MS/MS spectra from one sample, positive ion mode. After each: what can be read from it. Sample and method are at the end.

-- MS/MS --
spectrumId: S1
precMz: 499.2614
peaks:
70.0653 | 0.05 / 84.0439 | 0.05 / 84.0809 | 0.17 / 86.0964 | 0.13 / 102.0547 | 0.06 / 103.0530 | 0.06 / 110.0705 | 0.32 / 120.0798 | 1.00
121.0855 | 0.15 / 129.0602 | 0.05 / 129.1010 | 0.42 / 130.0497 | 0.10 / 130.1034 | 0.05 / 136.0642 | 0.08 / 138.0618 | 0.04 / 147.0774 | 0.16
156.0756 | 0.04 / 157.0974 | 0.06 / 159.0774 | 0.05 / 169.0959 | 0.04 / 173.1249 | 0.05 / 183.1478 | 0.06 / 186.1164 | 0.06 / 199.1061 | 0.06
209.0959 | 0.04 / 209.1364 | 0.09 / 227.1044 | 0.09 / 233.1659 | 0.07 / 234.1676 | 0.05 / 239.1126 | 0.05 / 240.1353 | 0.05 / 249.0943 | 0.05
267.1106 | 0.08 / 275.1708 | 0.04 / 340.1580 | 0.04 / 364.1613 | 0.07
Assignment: Low-mass fragments fit 130.0497 C5H8NO3+, 120.0798 C8H10N+, 103.0530 C8H7+, 102.0547 C4H8NO2+, 86.0964 C5H12N+, 84.0809 C5H10N+. Observed at 163 s.

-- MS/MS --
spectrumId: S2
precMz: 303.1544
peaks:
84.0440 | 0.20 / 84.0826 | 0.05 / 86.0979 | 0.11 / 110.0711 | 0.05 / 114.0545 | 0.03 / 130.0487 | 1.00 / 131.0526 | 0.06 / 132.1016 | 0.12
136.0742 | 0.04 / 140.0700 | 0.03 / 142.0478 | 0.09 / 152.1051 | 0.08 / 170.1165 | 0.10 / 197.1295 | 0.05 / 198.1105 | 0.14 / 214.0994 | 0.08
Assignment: C13H23N2O6+; most likely C13H22N2O6 as [M+H]+. No structure assigned. Class: Carboxylic acids and derivatives. Estimated probability 0.79. Observed at 166 s.
Assigned peaks: 84.0440 C4H6NO+; 130.0487 C5H8NO3+ (C8H15NO3 lost); 132.1016 C6H14NO2+ (C7H9NO4 lost); 142.0478 C6H8NO3+ (C7H15NO3 lost); 152.1051 C9H14NO+ (C4H9NO5 lost); 170.1165 C9H16NO2+ (C4H7NO4 lost); 198.1105 C10H16NO3+ (C3H7NO3 lost)
Structure candidates for C13H22N2O6 [M+H]+, most likely first: CC(=O)NC(=O)CCC(NC(CC(C)C)C(=O)O)C(=O)O (in silico) 0.07; CC(=O)NC(CCC(=O)NC(CC(C)C)C(=O)O)C(=O)O (in silico) 0.03; none of these 0.90

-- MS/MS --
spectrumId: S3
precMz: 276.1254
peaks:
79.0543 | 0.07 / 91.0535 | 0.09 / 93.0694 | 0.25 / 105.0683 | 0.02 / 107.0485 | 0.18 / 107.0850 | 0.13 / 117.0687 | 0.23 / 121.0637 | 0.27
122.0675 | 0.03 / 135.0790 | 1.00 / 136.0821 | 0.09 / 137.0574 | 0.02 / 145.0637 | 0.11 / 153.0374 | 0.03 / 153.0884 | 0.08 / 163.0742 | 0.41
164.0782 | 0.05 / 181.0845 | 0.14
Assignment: Tentative composition C12H22NO4S+. Estimated probability 0.66. Observed at 167 s.
Assigned peaks: 79.0543 C6H7+ (C6H15NO4S lost); 91.0535 C7H7+ (C5H15NO4S lost); 93.0694 C7H9+ (C5H13NO4S lost); 107.0485 C7H7O+ (C5H15NO3S lost); 107.0850 C8H11+ (C4H11NO4S lost); 117.0687 C9H9+ (C3H13NO4S lost); 121.0637 C8H9O+ (C4H13NO3S lost); 135.0790 C9H11O+ (C3H11NO3S lost); 145.0637 C10H9O+ (C2H13NO3S lost); 163.0742 C10H11O2+ (C2H11NO2S lost); 181.0845 C10H13O3+ (C2H9NOS lost)

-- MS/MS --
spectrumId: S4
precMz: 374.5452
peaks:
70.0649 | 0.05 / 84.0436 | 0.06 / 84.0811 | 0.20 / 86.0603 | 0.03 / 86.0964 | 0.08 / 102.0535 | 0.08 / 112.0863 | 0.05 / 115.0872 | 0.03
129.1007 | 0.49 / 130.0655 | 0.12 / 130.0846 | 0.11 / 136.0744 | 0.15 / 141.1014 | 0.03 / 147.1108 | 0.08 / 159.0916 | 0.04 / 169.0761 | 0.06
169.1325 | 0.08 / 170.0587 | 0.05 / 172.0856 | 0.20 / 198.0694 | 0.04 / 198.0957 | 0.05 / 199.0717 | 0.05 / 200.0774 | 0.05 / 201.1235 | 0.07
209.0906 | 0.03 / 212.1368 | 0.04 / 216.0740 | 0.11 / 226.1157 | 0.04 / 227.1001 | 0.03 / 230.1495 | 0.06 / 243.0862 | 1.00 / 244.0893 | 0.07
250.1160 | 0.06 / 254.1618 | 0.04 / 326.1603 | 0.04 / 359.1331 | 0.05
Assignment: Low-mass fragments fit 147.1108 C6H15N2O2+, 102.0535 C4H8NO2+, 86.0964 C5H12N+, 84.0811 C5H10N+, 84.0436 C4H6NO+. Observed at 169 s.

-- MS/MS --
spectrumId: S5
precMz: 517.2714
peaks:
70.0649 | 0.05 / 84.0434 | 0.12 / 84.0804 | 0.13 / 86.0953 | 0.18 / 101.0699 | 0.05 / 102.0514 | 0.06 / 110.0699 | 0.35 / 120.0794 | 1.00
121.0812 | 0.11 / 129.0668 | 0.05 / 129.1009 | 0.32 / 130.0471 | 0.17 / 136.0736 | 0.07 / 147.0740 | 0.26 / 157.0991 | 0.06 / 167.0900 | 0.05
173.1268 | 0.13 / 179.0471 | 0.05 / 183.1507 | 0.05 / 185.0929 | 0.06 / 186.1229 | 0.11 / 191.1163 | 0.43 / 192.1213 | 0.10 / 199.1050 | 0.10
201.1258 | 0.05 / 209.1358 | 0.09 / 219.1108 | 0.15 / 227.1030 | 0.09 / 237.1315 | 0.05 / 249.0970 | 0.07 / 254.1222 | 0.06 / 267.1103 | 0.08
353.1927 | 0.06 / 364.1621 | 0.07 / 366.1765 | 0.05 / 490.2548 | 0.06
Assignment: Low-mass fragments fit 120.0794 C8H10N+, 110.0699 C5H8N3+, 86.0953 C5H12N+, 84.0804 C5H10N+, 84.0434 C4H6NO+, 70.0649 C4H8N+. Observed at 170 s.

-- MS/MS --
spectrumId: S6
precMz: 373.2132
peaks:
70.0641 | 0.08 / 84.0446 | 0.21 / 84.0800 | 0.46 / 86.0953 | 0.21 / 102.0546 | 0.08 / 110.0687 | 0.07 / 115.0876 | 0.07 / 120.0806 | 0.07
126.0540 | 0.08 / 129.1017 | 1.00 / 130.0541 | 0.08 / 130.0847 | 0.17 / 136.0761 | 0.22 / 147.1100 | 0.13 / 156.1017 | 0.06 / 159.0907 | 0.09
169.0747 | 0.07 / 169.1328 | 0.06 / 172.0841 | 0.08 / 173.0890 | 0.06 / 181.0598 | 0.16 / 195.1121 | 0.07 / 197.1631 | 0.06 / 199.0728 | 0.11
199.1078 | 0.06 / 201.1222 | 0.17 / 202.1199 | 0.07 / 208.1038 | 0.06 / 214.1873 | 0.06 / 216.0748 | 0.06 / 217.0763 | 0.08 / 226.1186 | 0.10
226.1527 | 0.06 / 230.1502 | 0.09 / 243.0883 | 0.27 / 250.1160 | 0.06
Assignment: Low-mass fragments fit 156.1017 C8H14NO2+, 120.0806 C8H10N+, 102.0546 C4H8NO2+, 86.0953 C5H12N+, 84.0800 C5H10N+, 84.0446 C4H6NO+, 70.0641 C4H8N+. Observed at 170 s.

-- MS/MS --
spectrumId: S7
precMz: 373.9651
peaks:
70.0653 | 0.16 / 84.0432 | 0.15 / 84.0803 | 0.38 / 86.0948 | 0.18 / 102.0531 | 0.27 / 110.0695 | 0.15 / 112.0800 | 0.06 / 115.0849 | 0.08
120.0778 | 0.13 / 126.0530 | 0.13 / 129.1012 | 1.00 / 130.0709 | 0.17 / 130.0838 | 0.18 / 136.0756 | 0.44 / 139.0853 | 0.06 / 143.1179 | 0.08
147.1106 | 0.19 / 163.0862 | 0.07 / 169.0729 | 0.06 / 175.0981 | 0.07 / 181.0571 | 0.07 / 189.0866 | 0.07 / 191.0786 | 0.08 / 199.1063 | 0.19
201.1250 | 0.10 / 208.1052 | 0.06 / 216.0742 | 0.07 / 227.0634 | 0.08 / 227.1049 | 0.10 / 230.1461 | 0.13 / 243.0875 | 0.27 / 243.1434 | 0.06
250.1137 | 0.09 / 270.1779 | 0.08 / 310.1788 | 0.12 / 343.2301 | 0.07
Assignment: Low-mass fragments fit 143.1179 C7H15N2O+, 136.0756 C8H10NO+, 115.0849 C5H11N2O+, 102.0531 C4H8NO2+, 86.0948 C5H12N+, 84.0803 C5H10N+, 84.0432 C4H6NO+, 70.0653 C4H8N+. Observed at 171 s.

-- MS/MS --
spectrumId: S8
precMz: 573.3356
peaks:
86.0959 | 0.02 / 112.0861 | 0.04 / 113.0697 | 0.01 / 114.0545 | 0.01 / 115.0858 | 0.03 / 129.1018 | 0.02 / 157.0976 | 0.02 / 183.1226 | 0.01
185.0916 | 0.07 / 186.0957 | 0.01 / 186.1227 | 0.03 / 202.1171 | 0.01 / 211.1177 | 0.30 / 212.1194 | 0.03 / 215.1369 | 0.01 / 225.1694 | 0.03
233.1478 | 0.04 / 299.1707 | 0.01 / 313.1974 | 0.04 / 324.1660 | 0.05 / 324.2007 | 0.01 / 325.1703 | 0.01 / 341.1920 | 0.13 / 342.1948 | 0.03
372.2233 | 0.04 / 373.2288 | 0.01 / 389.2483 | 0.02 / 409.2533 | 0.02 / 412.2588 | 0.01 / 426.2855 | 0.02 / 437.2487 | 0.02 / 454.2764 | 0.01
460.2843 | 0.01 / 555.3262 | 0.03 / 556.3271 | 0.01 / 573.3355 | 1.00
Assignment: C24H45N8O8+; most likely C24H44N8O8 as [M+H]+. No structure assigned. Estimated probability 0.74. Observed at 171 s.
Assigned peaks: 86.0959 C5H12N+; 112.0861 C5H10N3+; 113.0697 C5H9N2O+; 115.0858 C5H11N2O+; 129.1018 C6H13N2O+; 185.0916 C8H13N2O3+; 186.1227 C8H16N3O2+; 225.1694 C11H21N4O+; 437.2487 C20H33N6O5+ (C4H12N2O3 lost); 573.3355 C24H45N8O8+ precursor

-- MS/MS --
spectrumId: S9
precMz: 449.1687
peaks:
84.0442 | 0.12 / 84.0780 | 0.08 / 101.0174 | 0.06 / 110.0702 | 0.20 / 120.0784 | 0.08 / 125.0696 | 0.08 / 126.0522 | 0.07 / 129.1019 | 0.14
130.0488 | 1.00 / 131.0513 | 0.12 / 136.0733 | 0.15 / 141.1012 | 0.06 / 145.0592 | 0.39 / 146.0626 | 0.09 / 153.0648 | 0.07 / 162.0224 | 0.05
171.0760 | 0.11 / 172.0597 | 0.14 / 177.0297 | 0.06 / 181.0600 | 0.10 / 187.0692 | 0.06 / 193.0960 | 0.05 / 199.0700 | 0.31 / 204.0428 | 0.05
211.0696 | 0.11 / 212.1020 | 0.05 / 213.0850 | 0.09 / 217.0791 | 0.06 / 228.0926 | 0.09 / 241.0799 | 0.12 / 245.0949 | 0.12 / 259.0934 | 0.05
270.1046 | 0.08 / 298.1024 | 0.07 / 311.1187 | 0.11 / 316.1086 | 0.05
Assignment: Low-mass fragments fit 145.0592 C5H9N2O3+, 130.0488 C5H8NO3+, 129.1019 C6H13N2O+, 84.0442 C4H6NO+. Observed at 174 s.

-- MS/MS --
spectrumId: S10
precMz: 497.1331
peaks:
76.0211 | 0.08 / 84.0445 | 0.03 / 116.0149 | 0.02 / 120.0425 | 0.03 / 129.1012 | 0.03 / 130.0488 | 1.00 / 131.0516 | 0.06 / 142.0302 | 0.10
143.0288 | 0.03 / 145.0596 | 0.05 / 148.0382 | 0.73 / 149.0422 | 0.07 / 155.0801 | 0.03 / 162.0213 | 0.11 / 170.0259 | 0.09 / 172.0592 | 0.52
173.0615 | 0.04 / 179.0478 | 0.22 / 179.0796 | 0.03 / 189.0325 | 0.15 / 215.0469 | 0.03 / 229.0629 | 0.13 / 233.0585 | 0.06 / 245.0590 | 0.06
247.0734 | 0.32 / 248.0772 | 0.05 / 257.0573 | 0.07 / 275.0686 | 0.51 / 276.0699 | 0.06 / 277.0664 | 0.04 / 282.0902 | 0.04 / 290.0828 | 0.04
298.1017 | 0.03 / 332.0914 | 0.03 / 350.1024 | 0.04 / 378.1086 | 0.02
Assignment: C20H25N4O9S+; most likely C20H24N4O9S as [M+H]+. No structure assigned. Class: Carboxylic acids and derivatives. Estimated probability 0.81. Observed at 176 s.
Assigned peaks: 76.0211 C2H6NS+; 130.0488 C5H8NO3+; 142.0302 C6H8NOS+; 145.0596 C5H9N2O3+; 148.0382 C8H6NO2+; 162.0213 C5H8NO3S+; 170.0259 C7H8NO2S+; 172.0592 C7H10NO4+; 350.1024 C17H20NO5S+ (C3H5N3O4 lost)
Structure candidates for C20H24N4O9S [M+H]+, most likely first: CC(=O)NC(CCC(=O)NC(CSC(=O)c1ccccc1NC=O)C(=O)NCC(=O)O)C(=O)O (in silico) 0.10; none of these 0.90

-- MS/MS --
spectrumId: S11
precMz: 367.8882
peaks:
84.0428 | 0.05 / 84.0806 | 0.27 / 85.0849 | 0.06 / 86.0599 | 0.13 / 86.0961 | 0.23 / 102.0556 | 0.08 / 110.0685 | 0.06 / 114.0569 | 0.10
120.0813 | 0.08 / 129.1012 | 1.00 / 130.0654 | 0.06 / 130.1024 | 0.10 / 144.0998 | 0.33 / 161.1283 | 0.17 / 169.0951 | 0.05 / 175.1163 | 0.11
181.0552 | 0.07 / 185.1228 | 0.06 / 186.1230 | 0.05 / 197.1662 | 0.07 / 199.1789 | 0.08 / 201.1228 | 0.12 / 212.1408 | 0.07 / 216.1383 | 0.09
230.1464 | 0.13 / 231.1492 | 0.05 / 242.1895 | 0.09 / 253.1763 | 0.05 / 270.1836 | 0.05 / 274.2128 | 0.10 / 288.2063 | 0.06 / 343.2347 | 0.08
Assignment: Low-mass fragments fit 130.0654 C9H8N+, 86.0961 C5H12N+, 86.0599 C4H8NO+, 84.0806 C5H10N+. Observed at 176 s.

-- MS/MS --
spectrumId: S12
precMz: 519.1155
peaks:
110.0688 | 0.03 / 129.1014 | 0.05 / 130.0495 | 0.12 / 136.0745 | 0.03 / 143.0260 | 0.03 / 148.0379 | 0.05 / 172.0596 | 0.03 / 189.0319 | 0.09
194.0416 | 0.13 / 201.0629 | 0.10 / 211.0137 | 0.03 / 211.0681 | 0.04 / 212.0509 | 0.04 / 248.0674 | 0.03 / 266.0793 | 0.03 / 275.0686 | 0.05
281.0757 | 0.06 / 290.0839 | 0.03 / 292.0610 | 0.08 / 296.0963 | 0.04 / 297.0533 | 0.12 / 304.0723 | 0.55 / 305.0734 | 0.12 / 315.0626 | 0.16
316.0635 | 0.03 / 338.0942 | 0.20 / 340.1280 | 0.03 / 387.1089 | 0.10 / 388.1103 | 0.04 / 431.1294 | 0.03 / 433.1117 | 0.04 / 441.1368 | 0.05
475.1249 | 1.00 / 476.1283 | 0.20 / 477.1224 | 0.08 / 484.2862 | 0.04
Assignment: C20H24N4NaO9S+; most likely C20H24N4O9S as [M+Na]+. No structure assigned. Another ion of the same compound would help confirm this. Estimated probability 0.75. Observed at 177 s.
Assigned peaks: 129.1014 C6H13N2O+; 130.0495 C5H8NO3+; 148.0379 C8H6NO2+; 194.0416 C7H9NNaO4+; 441.1368 C19H22N4NaO7+ (CH2O2S lost); 475.1249 C19H24N4NaO7S+ (CO2 lost)

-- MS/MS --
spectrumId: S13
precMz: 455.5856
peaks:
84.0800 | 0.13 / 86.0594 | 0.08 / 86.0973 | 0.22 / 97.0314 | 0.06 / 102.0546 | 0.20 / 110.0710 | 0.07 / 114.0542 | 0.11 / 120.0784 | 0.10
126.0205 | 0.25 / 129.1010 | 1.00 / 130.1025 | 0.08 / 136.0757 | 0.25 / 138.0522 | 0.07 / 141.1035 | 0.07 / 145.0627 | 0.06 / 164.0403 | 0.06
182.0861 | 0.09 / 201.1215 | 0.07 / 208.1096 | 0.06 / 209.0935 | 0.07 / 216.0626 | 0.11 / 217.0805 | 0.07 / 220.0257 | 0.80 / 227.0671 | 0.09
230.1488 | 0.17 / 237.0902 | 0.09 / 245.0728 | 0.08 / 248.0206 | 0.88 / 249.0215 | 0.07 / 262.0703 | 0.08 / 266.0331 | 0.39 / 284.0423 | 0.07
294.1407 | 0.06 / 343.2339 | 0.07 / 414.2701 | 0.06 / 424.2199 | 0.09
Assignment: Low-mass fragments fit 136.0757 C8H10NO+, 114.0542 C5H8NO2+, 102.0546 C4H8NO2+, 86.0594 C4H8NO+, 84.0800 C5H10N+. Observed at 180 s.

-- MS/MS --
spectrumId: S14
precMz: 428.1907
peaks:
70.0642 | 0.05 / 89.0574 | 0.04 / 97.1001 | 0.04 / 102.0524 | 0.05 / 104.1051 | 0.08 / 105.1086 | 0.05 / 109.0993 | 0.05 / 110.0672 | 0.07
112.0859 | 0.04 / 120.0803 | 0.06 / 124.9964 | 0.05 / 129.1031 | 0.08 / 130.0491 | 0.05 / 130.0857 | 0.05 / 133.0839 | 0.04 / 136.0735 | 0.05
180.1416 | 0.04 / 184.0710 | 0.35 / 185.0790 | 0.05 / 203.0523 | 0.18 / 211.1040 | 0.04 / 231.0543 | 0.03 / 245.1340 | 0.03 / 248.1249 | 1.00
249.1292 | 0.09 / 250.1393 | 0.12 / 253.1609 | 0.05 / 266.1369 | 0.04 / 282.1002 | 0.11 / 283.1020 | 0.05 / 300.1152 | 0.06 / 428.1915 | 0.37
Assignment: Mass differences fit C6H12O6 to 248.1249. Low-mass fragments fit 120.0803 C8H10N+, 104.1051 C5H14NO+, 70.0642 C4H8N+. Observed at 181 s.

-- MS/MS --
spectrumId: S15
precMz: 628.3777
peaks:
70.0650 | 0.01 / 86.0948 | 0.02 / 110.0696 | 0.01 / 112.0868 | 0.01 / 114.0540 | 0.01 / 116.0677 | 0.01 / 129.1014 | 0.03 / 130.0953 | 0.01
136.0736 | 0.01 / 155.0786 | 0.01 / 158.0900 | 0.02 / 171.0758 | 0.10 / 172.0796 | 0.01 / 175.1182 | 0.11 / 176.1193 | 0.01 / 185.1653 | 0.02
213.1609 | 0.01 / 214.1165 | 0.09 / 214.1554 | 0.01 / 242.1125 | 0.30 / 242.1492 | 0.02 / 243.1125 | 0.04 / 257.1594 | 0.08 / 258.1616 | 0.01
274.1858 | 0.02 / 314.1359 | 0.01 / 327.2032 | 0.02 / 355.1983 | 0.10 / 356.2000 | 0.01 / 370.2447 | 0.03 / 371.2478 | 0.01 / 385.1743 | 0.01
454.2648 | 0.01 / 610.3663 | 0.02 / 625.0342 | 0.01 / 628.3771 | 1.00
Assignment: C27H50N9O8+; most likely C27H49N9O8 as [M+H]+. No structure assigned. Estimated probability 0.80. Observed at 182 s.
Assigned peaks: 86.0948 C5H12N+; 129.1014 C6H13N2O+; 171.0758 C7H11N2O3+; 175.1182 C6H15N4O2+; 213.1609 C16H21+; 214.1165 C9H16N3O3+; 242.1492 C11H20N3O3+; 243.1125 C14H15N2O2+; 257.1594 C11H21N4O3+; 274.1858 C11H24N5O3+; 355.1983 C18H29NO6+•; 610.3663 C27H48N9O7+ (H2O lost); 628.3771 C27H50N9O8+ precursor

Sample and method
Organism or sample type: Mus musculus
Acquired on: impact
Method: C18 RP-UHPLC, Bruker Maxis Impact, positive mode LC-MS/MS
